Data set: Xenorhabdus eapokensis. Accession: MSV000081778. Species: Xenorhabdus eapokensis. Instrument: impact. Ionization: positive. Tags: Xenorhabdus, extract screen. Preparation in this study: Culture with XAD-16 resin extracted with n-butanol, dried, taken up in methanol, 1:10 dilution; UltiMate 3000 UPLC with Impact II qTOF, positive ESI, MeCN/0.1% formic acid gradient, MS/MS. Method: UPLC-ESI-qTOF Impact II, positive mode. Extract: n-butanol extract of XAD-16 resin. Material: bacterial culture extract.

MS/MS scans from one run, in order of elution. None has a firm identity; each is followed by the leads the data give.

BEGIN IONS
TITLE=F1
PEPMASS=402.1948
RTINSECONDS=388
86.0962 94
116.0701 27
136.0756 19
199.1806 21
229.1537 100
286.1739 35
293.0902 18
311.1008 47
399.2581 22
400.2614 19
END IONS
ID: By mass alone: 116.0701 C5H10NO2+, 86.0962 C5H12N+. Often a marker: 86.0962 (leucine or isoleucine immonium); isomers are possible.

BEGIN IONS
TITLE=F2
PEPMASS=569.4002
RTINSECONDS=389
84.0807 42 C5H10N+
129.1023 33 C6H13N2O+
197.1642 26 C11H21N2O+
229.1543 52 C11H21N2O3+
341.2537 53
342.2405 15 C17H32N3O4+
565.2818 100
566.2855 67
567.2876 15
569.4014 55 C28H53N6O6+ (precursor)
END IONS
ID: C28H53N6O6+; most likely C28H52N6O6 as [M+H]+. No structure assigned. Class: Polypeptides. Estimated probability 0.99.

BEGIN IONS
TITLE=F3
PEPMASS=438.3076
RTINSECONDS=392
86.0963 100 C5H12N+
112.0867 6 C5H10N3+
115.0866 5 C5H11N2O+
116.0704 9 C5H10NO2+
128.1069 21 C7H14NO+
130.0975 4
156.1116 12 C7H14N3O+
158.0921 16 C6H12N3O2+
175.1188 50 C6H15N4O2+
271.1764 26 C12H23N4O3+ (loss of C10H17NO)
END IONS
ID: Tentative composition C22H40N5O4+. Estimated probability 0.52.

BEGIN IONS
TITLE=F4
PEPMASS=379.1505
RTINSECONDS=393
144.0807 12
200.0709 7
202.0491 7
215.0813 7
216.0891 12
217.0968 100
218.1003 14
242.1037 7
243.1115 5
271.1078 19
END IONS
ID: Losses from the precursor: C6H10O5 to 217.0968. Candidate ion formulas, none certain: C18H23N2O7+ (score 0.40, explains 97%); C15H27N2O7S+ (score 0.09, explains 100%).

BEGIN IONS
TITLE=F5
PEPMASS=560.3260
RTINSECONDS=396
87.0442 38 C4H7O2+
89.0597 95 C4H9O2+
99.0440 21 C5H7O2+
104.0527 23
111.0440 26 C6H7O2+
133.0859 74
155.0703 27 C8H11O3+
177.1122 24
229.1542 100
543.2998 57 C24H47O13+ (loss of NH3)
END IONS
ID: C24H50NO13+; most likely C24H46O13 as [M+NH4]+. No structure assigned. Estimated probability 0.94.

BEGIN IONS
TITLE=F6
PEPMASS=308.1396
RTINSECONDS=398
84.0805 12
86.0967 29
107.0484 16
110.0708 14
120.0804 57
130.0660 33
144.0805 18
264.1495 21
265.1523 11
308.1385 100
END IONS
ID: Losses from the precursor: CO2 to 264.1495. By mass alone: 86.0967 C5H12N+, 84.0805 C5H10N+. Often a marker: 86.0967 (leucine or isoleucine immonium), 84.0805 (lysine or pipecolate immonium); isomers are possible. Candidate ion formulas, none certain: C18H18N3O2+ (score 0.33, explains 76%).

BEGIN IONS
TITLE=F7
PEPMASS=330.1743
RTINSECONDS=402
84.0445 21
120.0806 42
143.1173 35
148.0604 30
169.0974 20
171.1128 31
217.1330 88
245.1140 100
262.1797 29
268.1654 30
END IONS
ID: By mass alone: 84.0445 C4H6NO+. Often a marker: 84.0445 (glutamate or glutamine fragment); isomers are possible.

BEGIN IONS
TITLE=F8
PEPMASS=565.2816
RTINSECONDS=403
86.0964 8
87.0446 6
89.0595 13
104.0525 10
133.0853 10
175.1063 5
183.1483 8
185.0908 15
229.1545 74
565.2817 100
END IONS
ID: By mass alone: 89.0595 C4H9O2+, 87.0446 C4H7O2+, 86.0964 C5H12N+. Often a marker: 89.0595 (polyethylene glycol unit); isomers are possible.

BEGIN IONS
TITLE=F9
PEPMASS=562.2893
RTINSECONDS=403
86.0964 12 C5H12N+
87.0445 11 C4H7O2+
89.0602 41 C4H9O2+
104.0521 30 C4H10NS+
133.0860 37
155.0712 11 C8H11O3+
177.1115 10
185.0934 13 C8H13N2O3+
229.1543 100 C11H21N2O3+
543.2997 19
END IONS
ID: C24H44N5O8S+; most likely C24H43N5O8S as [M+H]+. No structure assigned. Estimated probability 0.74.

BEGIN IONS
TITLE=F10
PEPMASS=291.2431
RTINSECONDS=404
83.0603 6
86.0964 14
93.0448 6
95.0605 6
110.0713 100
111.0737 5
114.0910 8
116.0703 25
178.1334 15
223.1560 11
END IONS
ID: By mass alone: 95.0605 C5H7N2+, 86.0964 C5H12N+. Candidate ion formulas, none certain: C18H31N2O+ (score 0.21, explains 67%).

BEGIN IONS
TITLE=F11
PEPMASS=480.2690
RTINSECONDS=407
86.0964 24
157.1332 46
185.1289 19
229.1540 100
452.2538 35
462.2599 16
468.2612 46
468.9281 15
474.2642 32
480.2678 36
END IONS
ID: Losses from the precursor: H2O to 462.2599. By mass alone: 86.0964 C5H12N+. Often a marker: 86.0964 (leucine or isoleucine immonium); isomers are possible.

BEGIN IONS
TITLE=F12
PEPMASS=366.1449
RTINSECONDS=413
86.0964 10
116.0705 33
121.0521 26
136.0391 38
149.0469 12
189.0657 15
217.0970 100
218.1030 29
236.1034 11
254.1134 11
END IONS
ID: By mass alone: 116.0705 C5H10NO2+, 86.0964 C5H12N+. Candidate ion formulas, none certain: C20H20N3O4+ (score 0.20, explains 95%).

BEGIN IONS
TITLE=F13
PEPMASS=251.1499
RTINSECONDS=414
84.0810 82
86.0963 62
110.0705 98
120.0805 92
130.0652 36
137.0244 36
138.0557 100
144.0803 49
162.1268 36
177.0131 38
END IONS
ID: By mass alone: 130.0652 C9H8N+, 86.0963 C5H12N+, 84.0810 C5H10N+. Often a marker: 130.0652 (indole methylene), 86.0963 (leucine or isoleucine immonium), 84.0810 (lysine or pipecolate immonium); isomers are possible. Candidate ion formulas, none certain: C12H19N4O2+ (score 0.25, explains 87%).

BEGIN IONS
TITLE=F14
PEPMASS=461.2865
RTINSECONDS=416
86.0964 15 C5H12N+
89.0594 22
110.0712 100 C5H8N3+
133.0860 11
178.1339 14 C10H16N3+
223.1557 55 C11H19N4O+
251.1493 46 C12H19N4O2+
263.1394 8 C14H19N2O3+ (loss of C9H18N4O)
360.1914 10 C19H26N3O4+ (loss of C4H11N3)
461.2852 10 C23H37N6O4+ (precursor)
END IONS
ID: Tentative composition C23H37N6O4+. Estimated probability 0.57.

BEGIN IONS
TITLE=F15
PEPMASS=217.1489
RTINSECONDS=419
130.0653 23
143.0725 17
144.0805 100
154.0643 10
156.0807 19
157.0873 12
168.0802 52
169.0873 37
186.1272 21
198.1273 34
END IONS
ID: No annotation.

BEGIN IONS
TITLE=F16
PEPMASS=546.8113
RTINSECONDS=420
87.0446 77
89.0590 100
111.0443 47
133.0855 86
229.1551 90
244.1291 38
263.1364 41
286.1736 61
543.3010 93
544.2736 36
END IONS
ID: By mass alone: 89.0590 C4H9O2+, 87.0446 C4H7O2+. Often a marker: 89.0590 (polyethylene glycol unit); isomers are possible.

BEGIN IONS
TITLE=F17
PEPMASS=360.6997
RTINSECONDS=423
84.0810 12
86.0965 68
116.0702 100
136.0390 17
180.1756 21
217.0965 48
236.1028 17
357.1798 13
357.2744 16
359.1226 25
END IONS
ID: By mass alone: 116.0702 C5H10NO2+, 86.0965 C5H12N+, 84.0810 C5H10N+. Often a marker: 86.0965 (leucine or isoleucine immonium); isomers are possible.

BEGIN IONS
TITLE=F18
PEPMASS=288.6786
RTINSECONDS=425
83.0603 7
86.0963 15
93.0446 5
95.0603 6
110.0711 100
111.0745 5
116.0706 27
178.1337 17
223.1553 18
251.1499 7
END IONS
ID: By mass alone: 86.0963 C5H12N+. Often a marker: 86.0963 (leucine or isoleucine immonium); isomers are possible.

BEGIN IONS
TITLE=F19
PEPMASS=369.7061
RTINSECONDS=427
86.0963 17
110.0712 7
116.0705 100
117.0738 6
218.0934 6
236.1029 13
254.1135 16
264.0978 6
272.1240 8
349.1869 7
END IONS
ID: By mass alone: 116.0705 C5H10NO2+, 86.0963 C5H12N+. Often a marker: 86.0963 (leucine or isoleucine immonium); isomers are possible.

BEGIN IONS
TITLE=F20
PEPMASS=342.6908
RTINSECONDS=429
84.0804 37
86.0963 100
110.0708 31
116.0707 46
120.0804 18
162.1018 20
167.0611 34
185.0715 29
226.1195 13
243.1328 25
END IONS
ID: By mass alone: 116.0707 C5H10NO2+, 86.0963 C5H12N+, 84.0804 C5H10N+. Often a marker: 86.0963 (leucine or isoleucine immonium), 84.0804 (lysine or pipecolate immonium); isomers are possible.

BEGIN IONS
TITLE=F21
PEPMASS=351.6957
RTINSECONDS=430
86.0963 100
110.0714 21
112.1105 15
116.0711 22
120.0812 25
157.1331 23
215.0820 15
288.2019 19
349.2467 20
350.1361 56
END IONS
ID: By mass alone: 120.0812 C8H10N+, 116.0711 C5H10NO2+, 112.1105 C7H14N+, 86.0963 C5H12N+. Often a marker: 120.0812 (phenylalanine immonium), 86.0963 (leucine or isoleucine immonium); isomers are possible.

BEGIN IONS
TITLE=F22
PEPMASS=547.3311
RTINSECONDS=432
87.0440 10 C4H7O2+
89.0596 100 C4H9O2+ from *CCOCCO
90.0632 6
131.0705 4
133.0858 70
134.0891 4
175.0957 2
177.1120 25
221.1385 5 C10H21O5+ from *CCOCCOCCOCCOCCO
547.3313 4 C24H51O13+ (precursor)
END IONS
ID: [M+H]+ of C24H50O13, probably dodecaethylene glycol, OCCOCCOCCOCCOCCOCCOCCOCCOCCOCCOCCOCCO. Class: Organooxygen compounds. Estimated probability 0.83.
Ranked candidates for C24H50O13 [M+H]+: dodecaethylene glycol, OCCOCCOCCOCCOCCOCCOCCOCCOCCOCCOCCOCCO 83% | not listed 17%

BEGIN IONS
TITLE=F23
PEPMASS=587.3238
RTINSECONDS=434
86.0966 8
87.0444 22 C4H7O2+
89.0597 54 C4H9O2+
99.0434 21 C5H7O2+
110.0708 14
133.0858 51
155.0709 13 C8H11O3+
177.1129 11
585.2885 100
587.3239 15 C26H51O14+ (precursor)
END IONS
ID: Tentative composition C26H51O14+. Estimated probability 0.65.
Ranked candidates for C26H50O14 [M+H]+: OCCOCCOCCOCCOCCOC1COC2C(OCCOCCOCCOCCOCCO)COC12 (in silico) 8% | O=C(CCCCC(=O)OCCOCCOCCOCCOCCO)OCCOCCOCCOCCOCCO (in silico) 5% | not listed 87%

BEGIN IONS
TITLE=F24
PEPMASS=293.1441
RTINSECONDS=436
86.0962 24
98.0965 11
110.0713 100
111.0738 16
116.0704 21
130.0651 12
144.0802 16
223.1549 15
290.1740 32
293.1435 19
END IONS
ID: By mass alone: 116.0704 C5H10NO2+, 98.0965 C6H12N+, 86.0962 C5H12N+. Often a marker: 86.0962 (leucine or isoleucine immonium); isomers are possible.

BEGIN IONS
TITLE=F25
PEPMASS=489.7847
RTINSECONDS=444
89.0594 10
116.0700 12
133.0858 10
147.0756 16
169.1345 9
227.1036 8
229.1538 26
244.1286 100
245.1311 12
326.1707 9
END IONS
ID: By mass alone: 116.0700 C5H10NO2+, 89.0594 C4H9O2+.

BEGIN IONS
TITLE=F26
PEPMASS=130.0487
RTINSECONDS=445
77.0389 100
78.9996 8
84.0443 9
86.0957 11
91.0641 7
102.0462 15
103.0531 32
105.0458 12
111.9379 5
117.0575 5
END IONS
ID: Tentative composition C5H8NO3+. The call may need more than this one scan. Much of the strong signal is not assigned to this ion.

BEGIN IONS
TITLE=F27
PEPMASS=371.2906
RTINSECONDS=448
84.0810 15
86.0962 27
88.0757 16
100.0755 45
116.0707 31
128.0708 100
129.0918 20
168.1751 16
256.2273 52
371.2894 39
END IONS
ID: By mass alone: 168.1751 C11H22N+, 116.0707 C5H10NO2+, 88.0757 C4H10NO+, 86.0962 C5H12N+, 84.0810 C5H10N+. Often a marker: 86.0962 (leucine or isoleucine immonium); isomers are possible. Candidate ion formulas, none certain: C20H39N2O4+ (score 0.33, explains 94%).

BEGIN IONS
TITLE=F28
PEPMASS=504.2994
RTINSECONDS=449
86.0966 80
89.0599 65 C4H9O2+
116.0698 25
120.0805 27
129.1028 36
133.0863 100
136.0747 37
177.1139 23
376.1320 21
500.7758 21
END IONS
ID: Tentative composition C21H46NO12+. The call may need more than this one scan. Estimated probability 0.60.

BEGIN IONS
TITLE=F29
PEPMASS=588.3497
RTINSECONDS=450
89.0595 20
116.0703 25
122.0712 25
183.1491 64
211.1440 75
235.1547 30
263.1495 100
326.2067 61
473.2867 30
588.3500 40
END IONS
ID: By mass alone: 116.0703 C5H10NO2+, 89.0595 C4H9O2+. Often a marker: 89.0595 (polyethylene glycol unit); isomers are possible.

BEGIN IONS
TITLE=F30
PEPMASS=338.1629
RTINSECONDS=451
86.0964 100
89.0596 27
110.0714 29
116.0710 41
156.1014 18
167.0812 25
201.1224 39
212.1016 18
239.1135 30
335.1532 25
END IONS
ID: By mass alone: 116.0710 C5H10NO2+, 89.0596 C4H9O2+, 86.0964 C5H12N+. Often a marker: 89.0596 (polyethylene glycol unit), 86.0964 (leucine or isoleucine immonium); isomers are possible.
